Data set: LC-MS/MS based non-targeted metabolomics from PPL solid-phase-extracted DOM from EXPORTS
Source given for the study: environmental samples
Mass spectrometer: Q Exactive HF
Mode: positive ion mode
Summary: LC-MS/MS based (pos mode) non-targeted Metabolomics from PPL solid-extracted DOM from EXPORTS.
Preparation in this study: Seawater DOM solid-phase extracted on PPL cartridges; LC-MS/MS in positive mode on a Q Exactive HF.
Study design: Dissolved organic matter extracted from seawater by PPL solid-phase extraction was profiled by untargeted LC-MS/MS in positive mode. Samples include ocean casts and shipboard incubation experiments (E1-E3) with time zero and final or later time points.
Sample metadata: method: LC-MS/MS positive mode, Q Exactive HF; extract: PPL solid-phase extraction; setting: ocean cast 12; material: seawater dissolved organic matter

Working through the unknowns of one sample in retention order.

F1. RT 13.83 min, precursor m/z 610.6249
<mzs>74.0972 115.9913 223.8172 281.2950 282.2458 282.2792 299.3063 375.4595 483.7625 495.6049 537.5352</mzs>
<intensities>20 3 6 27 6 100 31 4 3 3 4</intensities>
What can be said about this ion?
Ranked ion formulas (unconfirmed): C38H80N3O2+ 0.56. The first would be C38H79N3O2 as [M+H]+. Under C38H80N3O2+: fragment formulas: 299.3063 C18H39N2O+, 282.2792 C18H36NO+, 74.0972 C4H12N+. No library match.

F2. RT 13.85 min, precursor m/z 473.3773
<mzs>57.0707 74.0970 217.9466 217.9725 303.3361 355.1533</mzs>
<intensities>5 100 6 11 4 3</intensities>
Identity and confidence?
Small ions: 74.0970 C4H12N+. Ranked ion formulas (unconfirmed): C26H53N2O3S+ 0.19. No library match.

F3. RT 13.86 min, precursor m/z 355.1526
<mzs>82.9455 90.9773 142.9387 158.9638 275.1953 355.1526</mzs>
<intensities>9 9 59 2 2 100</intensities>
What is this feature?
Likely siloxane background ion. This scan alone may not settle the call. (p = 0.93)
